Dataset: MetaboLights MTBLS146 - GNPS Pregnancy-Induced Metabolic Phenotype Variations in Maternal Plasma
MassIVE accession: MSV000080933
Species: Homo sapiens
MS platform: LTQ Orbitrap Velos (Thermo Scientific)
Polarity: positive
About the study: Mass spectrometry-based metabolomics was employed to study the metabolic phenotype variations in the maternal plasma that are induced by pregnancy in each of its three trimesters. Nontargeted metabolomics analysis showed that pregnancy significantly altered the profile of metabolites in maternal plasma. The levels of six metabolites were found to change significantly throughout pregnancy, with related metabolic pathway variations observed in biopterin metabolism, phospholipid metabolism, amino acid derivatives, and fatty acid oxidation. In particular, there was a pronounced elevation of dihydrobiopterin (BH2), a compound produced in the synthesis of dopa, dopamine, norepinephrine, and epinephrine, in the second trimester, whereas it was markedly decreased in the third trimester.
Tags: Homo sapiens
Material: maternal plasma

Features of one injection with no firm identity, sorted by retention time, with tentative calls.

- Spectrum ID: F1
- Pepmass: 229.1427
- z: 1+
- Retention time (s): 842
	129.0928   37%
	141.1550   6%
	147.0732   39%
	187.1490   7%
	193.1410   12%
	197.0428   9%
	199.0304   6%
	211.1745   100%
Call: Ion formula probably C12H21O4+. A better scan would help confirm this. Much of the strong signal is not assigned to this ion.

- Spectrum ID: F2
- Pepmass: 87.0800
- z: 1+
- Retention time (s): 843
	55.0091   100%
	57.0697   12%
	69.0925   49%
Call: Ion formula probably C5H11O+. A better scan would help confirm this. Much of the strong signal is not assigned to this ion.

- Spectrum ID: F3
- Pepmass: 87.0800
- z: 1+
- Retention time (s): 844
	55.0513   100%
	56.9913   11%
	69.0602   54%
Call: Ion formula probably C5H11O+. A better scan would help confirm this. Much of the strong signal is not assigned to this ion.

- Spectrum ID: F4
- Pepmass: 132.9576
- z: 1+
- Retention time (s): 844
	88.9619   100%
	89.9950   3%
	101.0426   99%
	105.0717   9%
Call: Likely inorganic or metal-containing ion. A better scan would help confirm this.

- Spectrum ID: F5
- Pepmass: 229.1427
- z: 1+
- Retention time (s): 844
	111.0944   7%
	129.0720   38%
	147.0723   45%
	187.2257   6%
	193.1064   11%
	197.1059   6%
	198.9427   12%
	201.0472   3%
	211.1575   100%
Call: Ion formula C12H21O4+; adduct and structure open. A better scan would help confirm this. Much of the strong signal is not assigned to this ion.

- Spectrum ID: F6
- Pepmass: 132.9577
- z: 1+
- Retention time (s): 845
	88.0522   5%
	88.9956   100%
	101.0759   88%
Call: Likely inorganic or metal-containing ion. A better scan would help confirm this.

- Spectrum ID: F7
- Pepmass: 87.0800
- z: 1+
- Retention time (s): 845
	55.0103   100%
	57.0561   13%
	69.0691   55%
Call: Ion formula probably C5H11O+. A better scan would help confirm this. Much of the strong signal is not assigned to this ion.

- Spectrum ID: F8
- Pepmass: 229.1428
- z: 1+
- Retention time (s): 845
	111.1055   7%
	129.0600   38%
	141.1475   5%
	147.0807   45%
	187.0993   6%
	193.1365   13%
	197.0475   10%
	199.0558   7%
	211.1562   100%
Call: Ion formula probably C12H21O4+. A better scan would help confirm this. Much of the strong signal is not assigned to this ion.

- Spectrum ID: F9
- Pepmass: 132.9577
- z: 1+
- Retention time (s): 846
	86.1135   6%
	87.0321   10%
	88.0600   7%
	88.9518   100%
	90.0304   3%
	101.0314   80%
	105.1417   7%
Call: Likely inorganic or metal-containing ion. A better scan would help confirm this.

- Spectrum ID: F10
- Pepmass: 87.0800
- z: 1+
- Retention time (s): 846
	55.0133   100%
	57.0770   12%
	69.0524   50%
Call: Ion formula probably C5H11O+. A better scan would help confirm this. Much of the strong signal is not assigned to this ion.

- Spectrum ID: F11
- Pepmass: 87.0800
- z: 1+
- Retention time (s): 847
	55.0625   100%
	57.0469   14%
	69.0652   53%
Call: Ion formula probably C5H11O+. A better scan would help confirm this. Much of the strong signal is not assigned to this ion.

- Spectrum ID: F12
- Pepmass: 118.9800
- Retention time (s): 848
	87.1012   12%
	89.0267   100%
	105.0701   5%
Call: Likely inorganic or metal-containing ion. A better scan would help confirm this.

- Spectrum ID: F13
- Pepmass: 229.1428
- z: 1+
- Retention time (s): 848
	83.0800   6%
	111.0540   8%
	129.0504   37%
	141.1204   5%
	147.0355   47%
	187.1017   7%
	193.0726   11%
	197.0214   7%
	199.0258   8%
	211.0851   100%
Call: Ion formula probably C12H21O4+. A better scan would help confirm this. Much of the strong signal is not assigned to this ion.

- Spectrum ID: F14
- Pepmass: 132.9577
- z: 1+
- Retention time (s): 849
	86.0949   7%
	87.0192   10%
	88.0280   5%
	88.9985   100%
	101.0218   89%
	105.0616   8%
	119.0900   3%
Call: Likely inorganic or metal-containing ion. A better scan would help confirm this.

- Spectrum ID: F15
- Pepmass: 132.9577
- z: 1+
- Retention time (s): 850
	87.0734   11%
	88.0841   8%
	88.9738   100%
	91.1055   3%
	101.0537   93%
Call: Likely inorganic or metal-containing ion. A better scan would help confirm this.

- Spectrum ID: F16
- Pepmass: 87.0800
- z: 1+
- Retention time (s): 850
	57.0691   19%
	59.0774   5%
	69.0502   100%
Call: Ion formula probably C5H11O+. A better scan would help confirm this. Much of the strong signal is not assigned to this ion.

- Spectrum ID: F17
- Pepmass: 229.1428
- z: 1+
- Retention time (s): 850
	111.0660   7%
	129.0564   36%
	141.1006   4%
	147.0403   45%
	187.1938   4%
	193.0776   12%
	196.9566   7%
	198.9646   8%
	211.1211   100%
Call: Ion formula probably C12H21O4+. A better scan would help confirm this. Much of the strong signal is not assigned to this ion.

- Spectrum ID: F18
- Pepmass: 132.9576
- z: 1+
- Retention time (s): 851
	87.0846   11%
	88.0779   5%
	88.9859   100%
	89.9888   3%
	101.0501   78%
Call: Likely inorganic or metal-containing ion. A better scan would help confirm this.

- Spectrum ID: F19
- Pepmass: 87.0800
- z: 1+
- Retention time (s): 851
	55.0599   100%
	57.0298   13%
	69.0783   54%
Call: Ion formula probably C5H11O+. Much of the strong signal is not assigned to this ion.

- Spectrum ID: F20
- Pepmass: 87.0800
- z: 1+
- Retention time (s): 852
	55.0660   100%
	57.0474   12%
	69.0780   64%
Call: Ion formula probably C5H11O+. Much of the strong signal is not assigned to this ion.

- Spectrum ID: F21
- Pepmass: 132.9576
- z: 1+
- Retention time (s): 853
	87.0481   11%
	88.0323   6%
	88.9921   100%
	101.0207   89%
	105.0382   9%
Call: Likely inorganic or metal-containing ion. A better scan would help confirm this.

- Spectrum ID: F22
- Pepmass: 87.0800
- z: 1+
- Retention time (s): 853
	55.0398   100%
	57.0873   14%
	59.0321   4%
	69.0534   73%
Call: Ion formula probably C5H11O+. A better scan would help confirm this. Much of the strong signal is not assigned to this ion.

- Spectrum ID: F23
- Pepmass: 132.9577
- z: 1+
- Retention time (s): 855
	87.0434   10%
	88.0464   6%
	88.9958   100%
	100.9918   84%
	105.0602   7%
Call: Likely inorganic or metal-containing ion. A better scan would help confirm this.

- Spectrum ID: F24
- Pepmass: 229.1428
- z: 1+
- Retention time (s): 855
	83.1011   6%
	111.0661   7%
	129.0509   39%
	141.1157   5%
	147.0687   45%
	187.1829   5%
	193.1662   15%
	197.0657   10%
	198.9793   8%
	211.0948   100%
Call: Ion formula C12H21O4+; adduct and structure open. A better scan would help confirm this. Much of the strong signal is not assigned to this ion.

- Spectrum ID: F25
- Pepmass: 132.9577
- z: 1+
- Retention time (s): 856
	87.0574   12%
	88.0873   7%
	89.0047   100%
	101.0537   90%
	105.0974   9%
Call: Likely inorganic or metal-containing ion. A better scan would help confirm this.

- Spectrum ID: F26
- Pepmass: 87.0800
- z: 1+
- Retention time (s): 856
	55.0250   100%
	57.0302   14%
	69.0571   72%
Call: Ion formula probably C5H11O+. Much of the strong signal is not assigned to this ion.

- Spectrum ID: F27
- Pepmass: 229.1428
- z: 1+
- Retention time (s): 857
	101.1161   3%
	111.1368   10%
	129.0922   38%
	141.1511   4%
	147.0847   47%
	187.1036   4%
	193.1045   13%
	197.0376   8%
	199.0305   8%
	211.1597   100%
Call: Ion formula probably C12H21O4+. A better scan would help confirm this. Much of the strong signal is not assigned to this ion.

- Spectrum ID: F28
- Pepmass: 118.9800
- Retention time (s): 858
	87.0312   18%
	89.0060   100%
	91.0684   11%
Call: Likely inorganic or metal-containing ion. A better scan would help confirm this.

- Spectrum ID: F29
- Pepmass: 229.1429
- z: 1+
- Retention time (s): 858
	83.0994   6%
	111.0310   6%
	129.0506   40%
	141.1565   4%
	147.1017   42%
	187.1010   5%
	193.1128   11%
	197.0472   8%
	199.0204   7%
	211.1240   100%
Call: Ion formula probably C12H21O4+. A better scan would help confirm this. Much of the strong signal is not assigned to this ion.

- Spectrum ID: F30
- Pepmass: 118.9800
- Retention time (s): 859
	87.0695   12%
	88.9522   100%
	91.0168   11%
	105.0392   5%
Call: Likely inorganic or metal-containing ion. A better scan would help confirm this.
